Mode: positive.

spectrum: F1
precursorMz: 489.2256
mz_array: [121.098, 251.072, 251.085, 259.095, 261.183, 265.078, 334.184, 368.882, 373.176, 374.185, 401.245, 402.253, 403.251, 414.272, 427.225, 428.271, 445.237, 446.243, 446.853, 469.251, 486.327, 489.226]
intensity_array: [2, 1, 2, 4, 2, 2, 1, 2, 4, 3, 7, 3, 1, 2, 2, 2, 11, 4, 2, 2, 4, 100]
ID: Ion C28H34NaO6+, likely [M+Na]+ of C28H34O6; structure open. This scan alone may not settle the call. It comes off at 5.7 min.
Peaks:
251.072: C16H11O3+
427.225: C27H32NaO3+ (CH2O3 lost)
445.237: C27H34NaO4+ (CO2 lost)
489.226: C28H34NaO6+ precursor

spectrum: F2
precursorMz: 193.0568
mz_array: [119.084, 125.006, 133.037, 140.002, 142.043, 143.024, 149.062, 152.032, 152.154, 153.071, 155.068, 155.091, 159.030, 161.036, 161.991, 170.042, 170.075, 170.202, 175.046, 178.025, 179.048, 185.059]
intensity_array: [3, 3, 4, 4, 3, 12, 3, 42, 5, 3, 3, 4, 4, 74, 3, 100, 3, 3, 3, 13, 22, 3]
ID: Reads as calcium adduct ion (CaC6H17O2S+). It comes off at 5.5 min.

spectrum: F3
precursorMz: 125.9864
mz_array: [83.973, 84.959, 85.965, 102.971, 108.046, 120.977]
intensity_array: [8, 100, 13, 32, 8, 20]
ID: Reads as calcium adduct ion (CaC3H4NO2+). It comes off at 5.0 min.

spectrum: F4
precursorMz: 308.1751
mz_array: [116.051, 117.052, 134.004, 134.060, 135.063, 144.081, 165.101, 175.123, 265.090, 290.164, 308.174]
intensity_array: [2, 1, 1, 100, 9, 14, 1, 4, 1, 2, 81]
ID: [M+H]+ of C19H21N3O, probably Evodiamide, CNc1ccccc1C(=O)N(C)CCc1c[nH]c2ccccc12. It comes off at 5.2 min.
Structure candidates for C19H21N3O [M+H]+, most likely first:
Evodiamide, CNc1ccccc1C(=O)N(C)CCc1c[nH]c2ccccc12, p=0.74
none of these, p=0.26
Peaks:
134.060: C8H8NO+ (piece *C(=O)c1ccccc1NC)
144.081: C10H10N+ (piece *CCc1c[nH]c2ccccc12)
308.174: C19H22N3O+ precursor

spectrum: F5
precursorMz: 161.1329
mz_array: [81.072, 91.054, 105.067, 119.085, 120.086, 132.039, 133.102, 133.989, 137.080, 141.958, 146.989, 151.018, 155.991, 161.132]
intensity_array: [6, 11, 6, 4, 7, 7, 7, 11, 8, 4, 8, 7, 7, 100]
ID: Composition C12H17+; not identified further. This scan alone may not settle the call. It comes off at 5.1 min.

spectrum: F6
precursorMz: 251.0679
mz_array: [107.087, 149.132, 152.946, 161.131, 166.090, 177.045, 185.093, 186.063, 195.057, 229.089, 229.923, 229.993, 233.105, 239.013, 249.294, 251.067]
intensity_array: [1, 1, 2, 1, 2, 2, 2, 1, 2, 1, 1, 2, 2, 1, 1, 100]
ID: Composition C14H12NaO3+; not identified further. Another ion of the same compound would help confirm this. It comes off at 5.4 min.

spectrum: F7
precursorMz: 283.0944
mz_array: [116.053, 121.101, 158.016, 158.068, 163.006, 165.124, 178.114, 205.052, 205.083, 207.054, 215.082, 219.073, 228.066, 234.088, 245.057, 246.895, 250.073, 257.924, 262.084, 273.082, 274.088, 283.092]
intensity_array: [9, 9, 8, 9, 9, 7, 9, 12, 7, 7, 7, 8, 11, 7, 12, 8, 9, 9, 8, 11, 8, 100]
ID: Composition C15H16NaO4+; not identified further. Another ion of the same compound would help confirm this. It comes off at 5.3 min.

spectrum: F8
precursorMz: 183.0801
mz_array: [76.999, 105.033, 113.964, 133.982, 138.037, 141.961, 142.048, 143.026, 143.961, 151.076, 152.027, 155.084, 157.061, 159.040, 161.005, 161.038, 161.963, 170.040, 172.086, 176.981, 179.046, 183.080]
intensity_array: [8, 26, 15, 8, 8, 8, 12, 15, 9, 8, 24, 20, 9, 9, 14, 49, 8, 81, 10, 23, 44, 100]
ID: Tentative composition C13H11O+. This scan alone may not settle the call. Some main peaks are unassigned, so the spectrum may be mixed. It comes off at 5.7 min.

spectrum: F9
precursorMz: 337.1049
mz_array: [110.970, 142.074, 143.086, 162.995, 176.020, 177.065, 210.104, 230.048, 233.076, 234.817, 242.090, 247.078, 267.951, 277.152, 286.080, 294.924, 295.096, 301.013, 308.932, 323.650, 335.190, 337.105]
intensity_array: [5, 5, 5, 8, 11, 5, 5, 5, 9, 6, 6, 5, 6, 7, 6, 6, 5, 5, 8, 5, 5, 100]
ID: Tentative composition C18H18NaO5+. Another ion of the same compound would help confirm this. It comes off at 5.0 min.

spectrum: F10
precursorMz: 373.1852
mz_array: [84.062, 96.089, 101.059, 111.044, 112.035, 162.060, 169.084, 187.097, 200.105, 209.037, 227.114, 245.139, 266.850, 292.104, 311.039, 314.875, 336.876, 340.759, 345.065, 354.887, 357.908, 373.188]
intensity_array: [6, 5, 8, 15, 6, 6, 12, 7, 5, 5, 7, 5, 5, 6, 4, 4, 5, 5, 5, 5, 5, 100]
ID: Composition C18H29O8+; not identified further. This scan alone may not settle the call. It comes off at 5.2 min.

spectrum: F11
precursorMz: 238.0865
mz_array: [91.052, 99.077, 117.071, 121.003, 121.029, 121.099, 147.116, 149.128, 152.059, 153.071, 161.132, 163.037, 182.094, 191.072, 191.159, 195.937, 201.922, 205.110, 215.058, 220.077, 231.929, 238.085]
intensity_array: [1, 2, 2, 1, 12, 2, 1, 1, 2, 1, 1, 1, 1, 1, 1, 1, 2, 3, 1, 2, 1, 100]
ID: Tentative composition C15H12NO2+. This scan alone may not settle the call. It comes off at 5.4 min.
Structure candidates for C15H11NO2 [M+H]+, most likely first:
3-Amino-2-phenyl-4H-chromen-4-one, Nc1c(-c2ccccc2)oc2ccccc2c1=O, p=0.22
none of these, p=0.78
Peaks:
117.071: C9H9+
121.029: C7H5O2+
153.071: C12H9+ (C3H3NO2 lost)
220.077: C15H10NO+ (H2O lost)
238.085: C15H12NO2+ precursor

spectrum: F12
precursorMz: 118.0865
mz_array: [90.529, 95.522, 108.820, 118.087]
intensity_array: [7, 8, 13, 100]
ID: Composition C5H12NO2+; not identified further. This scan alone may not settle the call. It comes off at 5.0 min.

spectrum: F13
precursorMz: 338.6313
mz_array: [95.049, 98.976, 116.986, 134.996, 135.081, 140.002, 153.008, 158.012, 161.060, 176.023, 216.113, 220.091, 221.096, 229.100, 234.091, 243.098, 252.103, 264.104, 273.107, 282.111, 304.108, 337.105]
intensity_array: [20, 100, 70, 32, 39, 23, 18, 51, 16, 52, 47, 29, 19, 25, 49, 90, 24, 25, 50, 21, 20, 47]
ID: By mass alone: 135.081 C9H11O+. It comes off at 5.3 min.

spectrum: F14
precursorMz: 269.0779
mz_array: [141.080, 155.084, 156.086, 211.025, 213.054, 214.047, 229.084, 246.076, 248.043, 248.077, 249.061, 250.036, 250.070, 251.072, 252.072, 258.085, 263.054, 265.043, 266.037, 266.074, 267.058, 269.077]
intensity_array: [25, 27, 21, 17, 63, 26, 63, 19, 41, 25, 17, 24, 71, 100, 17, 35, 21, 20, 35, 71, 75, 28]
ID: Tentative composition C14H14NaO4+. This scan alone may not settle the call. Some main peaks are unassigned, so the spectrum may be mixed. It comes off at 5.4 min.

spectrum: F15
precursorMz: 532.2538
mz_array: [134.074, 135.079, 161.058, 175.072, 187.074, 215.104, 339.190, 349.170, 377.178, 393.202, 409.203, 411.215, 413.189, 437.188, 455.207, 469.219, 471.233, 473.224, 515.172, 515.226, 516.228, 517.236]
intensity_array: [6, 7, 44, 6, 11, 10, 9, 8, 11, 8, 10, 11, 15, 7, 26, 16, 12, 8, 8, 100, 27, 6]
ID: Tentative composition C28H38NO9+. It comes off at 5.3 min.
Structure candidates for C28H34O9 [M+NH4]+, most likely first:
CC(=O)OC1CC2C(C)(C)OC3CC(=O)OCC32C2CCC3(C)C(c4ccoc4)OC(=O)C4OC43C12C, p=0.10
none of these, p=0.90
Peaks:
135.079: C9H11O+
187.074: C12H11O2+
377.178: C17H29O9+
409.203: C25H29O5+
411.215: C25H31O5+
455.207: C26H31O7+ (C2H7NO2 lost)
469.219: C27H33O7+ (CH5NO2 lost)
471.233: C27H35O7+ (CH3NO2 lost)
515.226: C28H35O9+ (NH3 lost)

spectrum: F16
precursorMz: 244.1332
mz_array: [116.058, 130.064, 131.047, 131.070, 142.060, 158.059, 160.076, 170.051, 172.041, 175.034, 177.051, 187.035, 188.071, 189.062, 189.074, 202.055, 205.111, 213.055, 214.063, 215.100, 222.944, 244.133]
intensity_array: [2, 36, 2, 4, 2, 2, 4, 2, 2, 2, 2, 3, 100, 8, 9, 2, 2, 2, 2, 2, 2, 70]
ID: Tentative composition C15H18NO2+. This scan alone may not settle the call. It comes off at 5.3 min.
Peaks:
130.064: C9H8N+
160.076: C10H10NO+ (C5H8O lost)
188.071: C11H10NO2+ (C4H8 lost)
244.133: C15H18NO2+ precursor

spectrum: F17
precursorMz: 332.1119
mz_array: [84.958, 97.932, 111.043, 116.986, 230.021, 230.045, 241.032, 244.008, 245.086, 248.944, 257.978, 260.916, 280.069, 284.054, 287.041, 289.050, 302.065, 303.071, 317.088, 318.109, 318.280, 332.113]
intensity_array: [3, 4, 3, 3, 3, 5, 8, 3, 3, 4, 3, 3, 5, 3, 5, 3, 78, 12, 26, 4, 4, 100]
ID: Ion C17H18NO6+, likely [M+H]+ of C17H17NO6; structure open. Likely class: Quinolines and derivatives. It comes off at 5.1 min.
Structure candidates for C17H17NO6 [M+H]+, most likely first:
Citibrasine, COc1c(OC)c(OC)c2c(c1O)c(=O)c1cccc(O)c1n2C, p=0.18
Atalafoline, COc1ccc2c(=O)c3c(O)c(OC)c(O)cc3n(C)c2c1OC, p=0.04
none of these, p=0.78
Peaks:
111.043: C6H7O2+
230.045: C12H8NO4+
284.054: C15H10NO5+ (C2H8O lost)
302.065: C15H12NO6+ (C2H6 lost)
332.113: C17H18NO6+ precursor

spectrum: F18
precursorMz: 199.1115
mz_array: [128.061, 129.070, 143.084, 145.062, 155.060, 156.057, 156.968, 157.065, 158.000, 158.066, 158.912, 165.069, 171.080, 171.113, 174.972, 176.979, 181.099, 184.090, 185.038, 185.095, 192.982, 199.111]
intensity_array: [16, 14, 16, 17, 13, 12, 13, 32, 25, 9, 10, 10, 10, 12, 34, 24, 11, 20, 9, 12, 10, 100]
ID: Tentative composition C14H15O+. It comes off at 5.1 min.

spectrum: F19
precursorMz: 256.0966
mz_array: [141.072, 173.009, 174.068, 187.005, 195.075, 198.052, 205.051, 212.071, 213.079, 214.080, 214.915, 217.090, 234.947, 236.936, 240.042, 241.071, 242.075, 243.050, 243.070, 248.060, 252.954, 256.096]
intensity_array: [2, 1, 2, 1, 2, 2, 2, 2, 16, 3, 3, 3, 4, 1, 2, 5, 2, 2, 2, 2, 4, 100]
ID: Ion C15H14NO3+, likely [M+H]+ of C15H13NO3; structure open. It comes off at 5.6 min.

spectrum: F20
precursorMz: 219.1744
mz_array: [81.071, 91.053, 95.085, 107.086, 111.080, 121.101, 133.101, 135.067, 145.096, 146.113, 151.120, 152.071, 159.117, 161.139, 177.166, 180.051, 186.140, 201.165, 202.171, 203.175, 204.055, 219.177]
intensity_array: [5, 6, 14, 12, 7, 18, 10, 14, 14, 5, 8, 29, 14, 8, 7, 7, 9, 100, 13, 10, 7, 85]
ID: Ranked ion formulas (unconfirmed): C15H23O+ 0.92. If C15H23O+: fragments: 201.165 C15H21+, 159.117 C12H15+, 133.101 C10H13+, 121.101 C9H13+, 111.080 C7H11O+, 107.086 C8H11+, 95.085 C7H11+, 91.053 C7H7+. It comes off at 5.6 min.

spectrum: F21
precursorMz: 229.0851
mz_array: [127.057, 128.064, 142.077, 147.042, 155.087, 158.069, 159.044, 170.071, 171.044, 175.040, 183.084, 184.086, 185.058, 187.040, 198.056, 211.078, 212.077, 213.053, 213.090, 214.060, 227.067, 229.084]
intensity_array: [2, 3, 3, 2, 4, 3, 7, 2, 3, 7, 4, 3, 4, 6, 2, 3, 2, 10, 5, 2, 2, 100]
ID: Composition C14H13O3+; not identified further. It comes off at 5.3 min.

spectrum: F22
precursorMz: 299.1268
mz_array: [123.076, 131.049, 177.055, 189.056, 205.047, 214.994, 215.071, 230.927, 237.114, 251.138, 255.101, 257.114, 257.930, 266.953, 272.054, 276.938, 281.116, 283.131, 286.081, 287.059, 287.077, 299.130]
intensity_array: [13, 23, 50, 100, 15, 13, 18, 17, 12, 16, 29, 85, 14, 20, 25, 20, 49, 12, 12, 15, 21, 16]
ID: Tentative composition C18H19O4+. Some main peaks are unassigned, so the spectrum may be mixed. It comes off at 5.1 min.

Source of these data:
Species: Citrus sinensis
Acquired on: maXis 4G
Preparation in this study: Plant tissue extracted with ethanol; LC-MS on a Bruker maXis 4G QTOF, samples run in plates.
Genotype: rootstock: Sour Orange
Hlb disease rating: 3
Strain: Parson Brown
Health: Sick
Material: Roots
Study: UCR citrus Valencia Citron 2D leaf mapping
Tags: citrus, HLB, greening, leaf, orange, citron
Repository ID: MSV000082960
